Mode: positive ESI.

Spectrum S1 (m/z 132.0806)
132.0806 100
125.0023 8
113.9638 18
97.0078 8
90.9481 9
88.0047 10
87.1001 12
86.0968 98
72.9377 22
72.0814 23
Tentative composition C9H10N+. Possibly formed in the source. Some main peaks are unassigned, so the spectrum may be mixed. RT 2.6 min.

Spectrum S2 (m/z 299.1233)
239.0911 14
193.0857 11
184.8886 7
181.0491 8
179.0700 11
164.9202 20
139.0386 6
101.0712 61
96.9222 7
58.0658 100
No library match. No formula scored well. Small ions: 139.0386 C7H7O3+, 101.0712 C4H9N2O+. RT 2.7 min.

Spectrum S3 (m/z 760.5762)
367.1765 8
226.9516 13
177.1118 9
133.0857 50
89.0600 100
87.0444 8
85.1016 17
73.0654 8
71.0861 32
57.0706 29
Peaks explained: 133.0857 C6H13O3+, 89.0600 C4H9O2+, 71.0861 C5H11+, 57.0706 C4H9+. Tentatively CCCCCCCCCCCCCCOCCOCCOCCOCCOCCOCCOCCOCCOCCOCCOCCOCCO or a related isomer (C38H78O13, [M+NH4]+). Class: Organooxygen compounds. Estimated probability 0.50. RT 6.4 min.
Chance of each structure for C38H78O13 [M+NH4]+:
  CCCCCCCCCCCCCCOCCOCCOCCOCCOCCOCCOCCOCCOCCOCCOCCOCCO, p=50%
  something else, p=50%

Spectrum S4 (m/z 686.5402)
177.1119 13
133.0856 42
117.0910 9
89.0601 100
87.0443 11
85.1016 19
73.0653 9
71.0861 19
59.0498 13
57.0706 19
Main product ions: 177.1119 C8H17O4+, 133.0856 C6H13O3+, 89.0601 C4H9O2+, 85.1016 C6H13+, 71.0861 C5H11+, 57.0706 C4H9+. Tentatively CCCCCCCCCCCCCCCOCCOCCOCCOCCOCCOCCOCCOCCOCCOCCO or a related isomer (C35H72O11, [M+NH4]+). Class: Organooxygen compounds. Estimated probability 0.52. RT 6.8 min.
Chance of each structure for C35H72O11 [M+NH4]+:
  CCCCCCCCCCCCCCCOCCOCCOCCOCCOCCOCCOCCOCCOCCOCCO, p=40%
  something else, p=60%

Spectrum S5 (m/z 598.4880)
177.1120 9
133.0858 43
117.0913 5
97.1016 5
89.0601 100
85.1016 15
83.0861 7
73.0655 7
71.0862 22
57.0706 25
Assigned ions: 85.1016 C6H13+, 83.0861 C6H11+, 71.0862 C5H11+, 57.0706 C4H9+. Tentatively CCCCCCCCCCCCCCCOCCOCCOCCOCCOCCOCCOCCOCCO or a related isomer (C31H64O9, [M+NH4]+). Class: Organooxygen compounds. Estimated probability 0.63. RT 6.8 min.
Chance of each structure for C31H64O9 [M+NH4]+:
  CCCCCCCCCCCCCCCOCCOCCOCCOCCOCCOCCOCCOCCO, p=63%
  something else, p=37%

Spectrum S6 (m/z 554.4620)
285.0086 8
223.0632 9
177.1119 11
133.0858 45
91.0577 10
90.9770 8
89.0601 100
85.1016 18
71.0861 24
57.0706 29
Assigned ions: 85.1016 C6H13+, 71.0861 C5H11+, 57.0706 C4H9+. Ion C29H64NO8+, likely [M+NH4]+ of C29H60O8; structure open. Estimated probability 0.81. RT 6.9 min.
Chance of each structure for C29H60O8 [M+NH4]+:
  CCCCCCCCCCCCCCCOCCOCCOCCOCCOCCOCCOCCO, p=31%
  CCCCCCCCCCCCOCCOCCOCCOCCOCCCCCOCCOCCO, p=4%
  CCCCCCCCOCCOCCOCCOCCOCCOCCOCCOCCCCCCC, p=3%
  something else, p=62%

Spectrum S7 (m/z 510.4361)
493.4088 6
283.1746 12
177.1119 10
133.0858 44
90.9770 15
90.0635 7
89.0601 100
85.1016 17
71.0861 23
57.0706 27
Tentatively CCCCCCCCCCCCCCCOCCOCCOCCOCCOCCOCCO or a related isomer (C27H56O7, [M+NH4]+). Class: Organooxygen compounds. Estimated probability 0.64. RT 6.9 min.
Chance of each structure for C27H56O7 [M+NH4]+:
  CCCCCCCCCCCCCCCOCCOCCOCCOCCOCCOCCO, p=64%
  something else, p=36%

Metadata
Organism or sample type: Homo sapiens
MS platform: Q Exactive
Study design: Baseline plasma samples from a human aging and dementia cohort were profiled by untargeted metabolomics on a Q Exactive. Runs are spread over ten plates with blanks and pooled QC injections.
Material: blood plasma
Dataset: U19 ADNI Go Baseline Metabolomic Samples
Keywords: plasma
MassIVE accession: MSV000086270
